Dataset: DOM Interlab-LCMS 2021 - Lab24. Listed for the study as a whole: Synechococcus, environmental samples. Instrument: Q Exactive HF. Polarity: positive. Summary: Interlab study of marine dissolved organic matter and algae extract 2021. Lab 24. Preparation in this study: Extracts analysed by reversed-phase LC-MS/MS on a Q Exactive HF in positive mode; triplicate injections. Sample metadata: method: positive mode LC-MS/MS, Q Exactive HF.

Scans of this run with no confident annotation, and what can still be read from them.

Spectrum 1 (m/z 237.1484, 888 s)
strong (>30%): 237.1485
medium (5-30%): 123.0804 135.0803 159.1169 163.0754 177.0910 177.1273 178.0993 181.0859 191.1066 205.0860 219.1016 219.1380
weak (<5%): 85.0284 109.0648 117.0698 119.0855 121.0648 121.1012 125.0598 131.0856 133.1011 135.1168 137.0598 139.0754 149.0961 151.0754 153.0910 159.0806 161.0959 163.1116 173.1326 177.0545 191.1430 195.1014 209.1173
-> Likely formula C14H20O3 ([M+H]+, ion C14H21O3+). Confidence 0.83.
Fragment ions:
- m/z 85.0284 C4H5O2+
- m/z 109.0648 C7H9O+
- m/z 117.0698 C9H9+
- m/z 119.0855 C9H11+
- m/z 121.0648 C8H9O+
- m/z 121.1012 C9H13+
- m/z 123.0804 C8H11O+
- m/z 125.0598 C7H9O2+
- m/z 131.0856 C10H11+
- m/z 133.1011 C10H13+
- m/z 135.0803 C9H11O+
- m/z 135.1168 C10H15+
- m/z 137.0598 C8H9O2+
- m/z 139.0754 C8H11O2+ loss of C6H10O
- m/z 149.0961 C10H13O+ loss of C4H8O2
- m/z 151.0754 C9H11O2+ loss of C5H10O
- m/z 153.0910 C9H13O2+ loss of C5H8O
- m/z 159.0806 C11H11O+ loss of C3H10O2
- m/z 159.1169 C12H15+ loss of C2H6O3
- m/z 161.0959 C11H13O+ loss of C3H8O2
- m/z 163.0754 C10H11O2+ loss of C4H10O
- m/z 163.1116 C11H15O+ loss of C3H6O2
- m/z 173.1326 C13H17+ loss of CH2O2 + H2O
- m/z 177.0910 C11H13O2+ loss of C3H8O
- m/z 177.1273 C12H17O+ loss of C2H4O2
- m/z 178.0993 C11H14O2+•
- m/z 181.0859 C10H13O3+ loss of C4H8
- m/z 191.1066 C12H15O2+ loss of C2H6O
- m/z 191.1430 C13H19O+ loss of CH2O2
- m/z 195.1014 C11H15O3+ loss of C3H6
- m/z 209.1173 C12H17O3+ loss of C2H4
- m/z 219.1380 C14H19O2+ loss of H2O
- m/z 237.1485 precursor

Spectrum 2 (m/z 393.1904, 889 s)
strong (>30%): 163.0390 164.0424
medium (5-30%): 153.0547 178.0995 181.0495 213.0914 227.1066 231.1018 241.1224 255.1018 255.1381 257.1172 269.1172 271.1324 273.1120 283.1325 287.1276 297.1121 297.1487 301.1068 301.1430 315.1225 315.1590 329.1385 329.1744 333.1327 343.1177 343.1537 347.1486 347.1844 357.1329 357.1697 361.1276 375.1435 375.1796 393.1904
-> Best ion formula, uncertain: C21H29O7+. Confidence 0.72.
Fragment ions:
- m/z 153.0547 C8H9O3+
- m/z 163.0390 C9H7O3+
- m/z 178.0995 C11H14O2+•
- m/z 181.0495 C9H9O4+
- m/z 213.0914 C14H13O2+
- m/z 227.1066 C15H15O2+
- m/z 231.1018 C14H15O3+
- m/z 241.1224 C16H17O2+
- m/z 255.1381 C17H19O2+
- m/z 257.1172 C16H17O3+
- m/z 271.1324 C17H19O3+
- m/z 273.1120 C16H17O4+
- m/z 283.1325 C18H19O3+
- m/z 287.1276 C17H19O4+
- m/z 297.1121 C18H17O4+ loss of C3H12O3
- m/z 297.1487 C19H21O3+ loss of C2H8O4
- m/z 301.1430 C18H21O4+ loss of C3H8O3
- m/z 315.1225 C18H19O5+ loss of C3H10O2
- m/z 315.1590 C19H23O4+ loss of C2H6O3
- m/z 329.1385 C19H21O5+ loss of C2H8O2
- m/z 329.1744 C20H25O4+ loss of CH2O2 + H2O
- m/z 333.1327 C18H21O6+ loss of C3H8O
- m/z 343.1537 C20H23O5+ loss of CH6O2
- m/z 347.1486 C19H23O6+ loss of C2H6O
- m/z 357.1697 C21H25O5+ loss of 2 H2O
- m/z 375.1796 C21H27O6+ loss of H2O
- m/z 393.1904 precursor

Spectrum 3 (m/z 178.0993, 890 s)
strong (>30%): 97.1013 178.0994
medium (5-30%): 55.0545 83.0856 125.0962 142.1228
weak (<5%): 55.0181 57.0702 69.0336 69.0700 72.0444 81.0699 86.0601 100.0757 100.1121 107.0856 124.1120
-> Tentatively 8-chlorooctanamide, NC(=O)CCCCCCCCl (C8H16ClNO, [M+H]+). Confidence 0.63.
Candidates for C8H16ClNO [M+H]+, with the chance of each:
- 0.63 8-chlorooctanamide, NC(=O)CCCCCCCCl
- 0.37 other
Fragment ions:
- m/z 55.0545 C4H7+
- m/z 57.0702 C4H9+
- m/z 69.0336 C4H5O+
- m/z 69.0700 C5H9+
- m/z 81.0699 C6H9+ loss of C2H8ClNO
- m/z 83.0856 C6H11+ loss of C2H6ClNO
- m/z 86.0601 C4H8NO+ loss of C4H9Cl
- m/z 97.1013 C7H13+ loss of CH4ClNO
- m/z 100.0757 C5H10NO+ loss of C3H7Cl
- m/z 100.1121 C6H14N+ loss of C2H3ClO
- m/z 124.1120 C8H14N+ loss of H3ClO
- m/z 142.1228 C8H16NO+ loss of HCl
- m/z 178.0994 precursor

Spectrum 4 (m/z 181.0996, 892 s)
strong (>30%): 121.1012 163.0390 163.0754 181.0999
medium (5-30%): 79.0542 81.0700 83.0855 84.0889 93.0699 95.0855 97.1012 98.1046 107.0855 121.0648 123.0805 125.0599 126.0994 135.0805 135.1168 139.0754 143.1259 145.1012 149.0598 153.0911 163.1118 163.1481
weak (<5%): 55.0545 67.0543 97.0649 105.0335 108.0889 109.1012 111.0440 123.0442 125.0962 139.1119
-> Small ions: 145.1012 C11H13+, 107.0855 C8H11+, 93.0699 C7H9+, 81.0700 C6H9+, 79.0542 C6H7+, 67.0543 C5H7+, 55.0545 C4H7+.

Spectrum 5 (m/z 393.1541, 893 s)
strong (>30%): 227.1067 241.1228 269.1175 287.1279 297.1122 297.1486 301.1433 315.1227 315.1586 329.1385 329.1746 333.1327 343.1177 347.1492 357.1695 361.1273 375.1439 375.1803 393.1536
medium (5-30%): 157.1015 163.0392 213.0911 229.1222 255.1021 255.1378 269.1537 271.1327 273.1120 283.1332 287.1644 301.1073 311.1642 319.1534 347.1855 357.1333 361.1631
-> Likely formula C20H24O8 ([M+H]+, ion C20H25O8+). Confidence 0.87.
Fragment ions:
- m/z 157.1015 C12H13+
- m/z 163.0392 C9H7O3+
- m/z 213.0911 C14H13O2+
- m/z 227.1067 C15H15O2+
- m/z 229.1222 C15H17O2+
- m/z 241.1228 C16H17O2+
- m/z 255.1021 C16H15O3+
- m/z 255.1378 C17H19O2+
- m/z 269.1175 C17H17O3+
- m/z 269.1537 C18H21O2+
- m/z 271.1327 C17H19O3+
- m/z 273.1120 C16H17O4+
- m/z 283.1332 C18H19O3+
- m/z 287.1279 C17H19O4+
- m/z 287.1644 C18H23O3+
- m/z 297.1122 C18H17O4+ loss of C2H8O4
- m/z 297.1486 C19H21O3+ loss of CH4O5
- m/z 301.1073 C17H17O5+ loss of C3H8O3
- m/z 301.1433 C18H21O4+ loss of C2H4O4
- m/z 315.1227 C18H19O5+ loss of C2H6O3
- m/z 315.1586 C19H23O4+ loss of CH2O4
- m/z 319.1534 C18H23O5+ loss of C2H2O3
- m/z 329.1385 C19H21O5+ loss of CH2O2 + H2O
- m/z 333.1327 C18H21O6+ loss of C2H4O2
- m/z 343.1177 C19H19O6+ loss of CH6O2
- m/z 347.1492 C19H23O6+ loss of CH2O2
- m/z 357.1333 C20H21O6+ loss of 2 H2O
- m/z 361.1273 C19H21O7+ loss of CH4O
- m/z 375.1439 C20H23O7+ loss of H2O
- m/z 393.1536 precursor

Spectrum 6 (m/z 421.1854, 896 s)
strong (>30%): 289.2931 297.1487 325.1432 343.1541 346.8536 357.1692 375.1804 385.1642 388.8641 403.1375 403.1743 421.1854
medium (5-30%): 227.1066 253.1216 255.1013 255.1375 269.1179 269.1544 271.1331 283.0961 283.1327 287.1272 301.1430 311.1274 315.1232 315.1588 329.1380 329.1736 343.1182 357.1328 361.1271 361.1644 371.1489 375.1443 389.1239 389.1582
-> Likely formula C22H28O8 ([M+H]+, ion C22H29O8+). Confidence 0.91.
Fragment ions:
- m/z 227.1066 C15H15O2+
- m/z 253.1216 C17H17O2+
- m/z 255.1013 C16H15O3+
- m/z 255.1375 C17H19O2+
- m/z 269.1179 C17H17O3+
- m/z 269.1544 C18H21O2+
- m/z 271.1331 C17H19O3+
- m/z 283.1327 C18H19O3+
- m/z 287.1272 C17H19O4+
- m/z 297.1487 C19H21O3+
- m/z 301.1430 C18H21O4+
- m/z 311.1274 C19H19O4+
- m/z 315.1232 C18H19O5+
- m/z 315.1588 C19H23O4+
- m/z 325.1432 C20H21O4+ loss of C2H8O4
- m/z 329.1380 C19H21O5+ loss of C3H8O3
- m/z 343.1182 C19H19O6+ loss of C3H10O2
- m/z 343.1541 C20H23O5+ loss of C2H6O3
- m/z 357.1328 C20H21O6+ loss of C2H8O2
- m/z 357.1692 C21H25O5+ loss of CH2O2 + H2O
- m/z 361.1644 C20H25O6+ loss of C2H4O2
- m/z 371.1489 C21H23O6+ loss of CH6O2
- m/z 375.1443 C20H23O7+ loss of C2H6O
- m/z 375.1804 C21H27O6+ loss of CH2O2
- m/z 385.1642 C22H25O6+ loss of 2 H2O
- m/z 403.1743 C22H27O7+ loss of H2O
- m/z 421.1854 precursor

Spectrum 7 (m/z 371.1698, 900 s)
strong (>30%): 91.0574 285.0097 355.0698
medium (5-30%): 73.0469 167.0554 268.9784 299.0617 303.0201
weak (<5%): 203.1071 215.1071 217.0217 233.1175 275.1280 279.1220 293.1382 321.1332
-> Likely siloxane background ion. Confidence 0.95.

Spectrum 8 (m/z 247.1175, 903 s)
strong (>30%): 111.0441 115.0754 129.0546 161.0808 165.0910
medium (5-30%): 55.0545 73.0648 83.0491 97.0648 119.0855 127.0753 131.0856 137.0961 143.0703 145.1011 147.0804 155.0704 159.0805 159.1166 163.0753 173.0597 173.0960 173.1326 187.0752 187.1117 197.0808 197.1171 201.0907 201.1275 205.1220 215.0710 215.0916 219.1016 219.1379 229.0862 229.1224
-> Likely formula C11H18O6 ([M+H]+, ion C11H19O6+). Confidence 0.87.
Fragment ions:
- m/z 55.0545 C4H7+
- m/z 73.0648 C4H9O+
- m/z 83.0491 C5H7O+
- m/z 97.0648 C6H9O+
- m/z 111.0441 C6H7O2+
- m/z 115.0754 C6H11O2+
- m/z 119.0855 C9H11+
- m/z 127.0753 C7H11O2+
- m/z 129.0546 C6H9O3+
- m/z 131.0856 C10H11+
- m/z 137.0961 C9H13O+
- m/z 143.0703 C7H11O3+
- m/z 147.0804 C10H11O+
- m/z 155.0704 C8H11O3+ loss of C3H8O3
- m/z 161.0808 C7H13O4+ loss of C4H6O2
- m/z 163.0753 C10H11O2+ loss of CH8O4
- m/z 165.0910 C10H13O2+ loss of CH6O4
- m/z 197.0808 C10H13O4+ loss of CH6O2
- m/z 215.0916 C10H15O5+ loss of CH4O
